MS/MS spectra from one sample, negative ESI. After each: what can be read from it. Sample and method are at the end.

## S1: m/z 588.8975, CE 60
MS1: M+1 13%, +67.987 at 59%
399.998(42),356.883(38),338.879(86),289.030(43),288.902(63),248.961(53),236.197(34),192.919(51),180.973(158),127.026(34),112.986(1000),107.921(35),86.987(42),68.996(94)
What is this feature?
Likely inorganic or metal-containing ion. Estimated probability 0.80. RT = 10.3 min

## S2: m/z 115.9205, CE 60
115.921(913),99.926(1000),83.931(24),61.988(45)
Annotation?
Likely inorganic or metal-containing ion. Estimated probability 0.80. RT = 10.4 min

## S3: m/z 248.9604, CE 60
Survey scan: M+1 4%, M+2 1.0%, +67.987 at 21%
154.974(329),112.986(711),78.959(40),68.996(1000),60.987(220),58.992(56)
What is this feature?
Likely inorganic or metal-containing ion. Estimated probability 0.80. RT = 10.3 min

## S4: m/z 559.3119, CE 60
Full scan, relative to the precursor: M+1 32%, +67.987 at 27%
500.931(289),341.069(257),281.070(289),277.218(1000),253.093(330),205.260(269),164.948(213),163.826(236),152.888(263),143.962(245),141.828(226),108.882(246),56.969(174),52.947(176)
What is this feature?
Tentative composition C28H47O11-. Much of the strong signal is not assigned to this ion. RT = 10.3 min

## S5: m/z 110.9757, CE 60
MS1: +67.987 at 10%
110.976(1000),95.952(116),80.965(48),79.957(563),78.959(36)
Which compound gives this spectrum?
Likely Methyl bisulfate, COS(=O)(=O)O (CH4O4S, [M-H]-). Likely class: Organic sulfuric acids and derivatives. Estimated probability 0.81. RT = 10.4 min.
Fragment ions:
- 80.965 HO3S- (loss of CH2O)
- 110.976 CH3O4S- precursor
Chance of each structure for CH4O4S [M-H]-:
- Methyl bisulfate, COS(=O)(=O)O (0.81)
- something else (0.19)

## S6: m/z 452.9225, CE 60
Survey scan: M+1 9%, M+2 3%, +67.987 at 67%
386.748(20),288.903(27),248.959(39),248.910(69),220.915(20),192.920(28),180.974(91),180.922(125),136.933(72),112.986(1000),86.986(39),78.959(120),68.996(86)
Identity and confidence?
Likely inorganic or metal-containing ion. Estimated probability 0.80. RT = 10.4 min

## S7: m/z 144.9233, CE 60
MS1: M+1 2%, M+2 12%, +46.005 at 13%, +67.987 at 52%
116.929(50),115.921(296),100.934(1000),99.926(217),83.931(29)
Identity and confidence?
Likely inorganic or metal-containing ion. Estimated probability 0.80. RT = 10.3 min

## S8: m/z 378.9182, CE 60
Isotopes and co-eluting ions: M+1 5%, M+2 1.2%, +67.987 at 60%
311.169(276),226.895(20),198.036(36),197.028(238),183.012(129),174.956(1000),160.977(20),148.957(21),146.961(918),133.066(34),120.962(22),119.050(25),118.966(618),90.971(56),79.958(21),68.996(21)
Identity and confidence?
Likely inorganic or metal-containing ion. Estimated probability 0.80. RT = 10.3 min

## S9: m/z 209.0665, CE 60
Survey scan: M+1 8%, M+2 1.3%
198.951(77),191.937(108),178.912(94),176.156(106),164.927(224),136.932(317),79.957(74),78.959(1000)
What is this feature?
Tentative composition C7H13O7-. Much of the strong signal is not assigned to this ion. RT = 10.3 min

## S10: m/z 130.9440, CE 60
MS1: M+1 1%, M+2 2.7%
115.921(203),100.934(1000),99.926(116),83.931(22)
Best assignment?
Likely inorganic or metal-containing ion. Estimated probability 0.80. RT = 10.3 min

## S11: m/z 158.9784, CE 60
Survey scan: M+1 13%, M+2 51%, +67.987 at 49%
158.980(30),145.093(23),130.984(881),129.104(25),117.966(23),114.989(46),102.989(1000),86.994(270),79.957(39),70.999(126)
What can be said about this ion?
Probably not a sample metabolite as such: magnesium adduct ion, MgC3H3O6-. Estimated probability 0.86. RT = 10.3 min

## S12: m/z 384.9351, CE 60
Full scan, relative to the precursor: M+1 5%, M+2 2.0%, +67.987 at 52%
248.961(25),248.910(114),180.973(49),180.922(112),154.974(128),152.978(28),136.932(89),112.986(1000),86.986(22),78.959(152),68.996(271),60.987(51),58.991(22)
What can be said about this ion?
Likely inorganic or metal-containing ion. Estimated probability 0.80. RT = 10.3 min

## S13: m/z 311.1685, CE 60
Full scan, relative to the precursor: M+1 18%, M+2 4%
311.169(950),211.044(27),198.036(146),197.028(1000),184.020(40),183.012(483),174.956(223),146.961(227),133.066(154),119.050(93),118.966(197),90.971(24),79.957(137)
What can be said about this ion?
Ion C17H27O3S-, likely [M-H]- of C17H28O3S; structure open. Likely class: Benzene and substituted derivatives. Estimated probability 1.00. RT = 10.3 min.
Fragment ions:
- 119.050 C8H7O-
- 133.066 C9H9O-
- 183.012 C8H7O3S-
- 197.028 C9H9O3S-
- 198.036 C9H10O3S-•
- 311.169 C17H27O3S- precursor
Chance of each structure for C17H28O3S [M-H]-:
- 4-undecan-3-ylbenzenesulfonic acid, CCCCCCCCC(CC)c1ccc(S(=O)(=O)O)cc1 (0.11)
- CCCCCCCCC(C)(C)c1ccc(S(=O)(=O)O)cc1 (in silico) (0.06)
- something else (0.83)

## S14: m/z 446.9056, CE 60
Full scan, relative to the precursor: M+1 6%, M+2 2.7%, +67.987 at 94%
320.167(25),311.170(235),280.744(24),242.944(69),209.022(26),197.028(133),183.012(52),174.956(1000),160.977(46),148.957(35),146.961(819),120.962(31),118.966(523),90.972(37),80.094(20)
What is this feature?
Likely inorganic or metal-containing ion. Estimated probability 0.80. RT = 10.3 min

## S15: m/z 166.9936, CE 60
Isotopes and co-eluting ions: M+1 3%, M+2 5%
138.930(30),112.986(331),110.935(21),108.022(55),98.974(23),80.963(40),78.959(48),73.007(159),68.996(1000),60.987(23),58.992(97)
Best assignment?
Likely Hexafluoro-2-propanol, OC(C(F)(F)F)C(F)(F)F (C3H2F6O, [M-H]-). Estimated probability 0.72. RT = 10.3 min.
Fragment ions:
- 68.996 CF3- (loss of C2HF3O)
Chance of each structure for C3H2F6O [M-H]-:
- Hexafluoro-2-propanol, OC(C(F)(F)F)C(F)(F)F (0.72)
- something else (0.28)

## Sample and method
Organism or sample type: Quercus ilex
Acquired on: Thermo Q Exactive Orbitrap
Material: leaf
Method: negative mode
Treatment: control (watered, not inoculated)
Time: day 12
This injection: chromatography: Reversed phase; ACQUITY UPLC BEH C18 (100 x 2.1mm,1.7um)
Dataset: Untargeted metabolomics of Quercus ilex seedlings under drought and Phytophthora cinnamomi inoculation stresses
